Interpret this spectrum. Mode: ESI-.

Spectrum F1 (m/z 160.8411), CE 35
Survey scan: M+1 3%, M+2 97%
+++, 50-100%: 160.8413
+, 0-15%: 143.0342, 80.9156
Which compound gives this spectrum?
Likely inorganic or metal-containing ion. This scan alone may not settle the call. Retention time: 11.2 min.

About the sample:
Mass spectrometer: Q Exactive
Latitude and longitude as deposited: 48.15 N, 123.01 W
Setting: Puget Sound seawater, 8 m depth, summer
Material: marine particulate matter on filter
Treatment: 13C7,15N-labelled homarine
Method: HILIC negative mode DDA
Time: 24 hours
Dose: 90 nM
Title: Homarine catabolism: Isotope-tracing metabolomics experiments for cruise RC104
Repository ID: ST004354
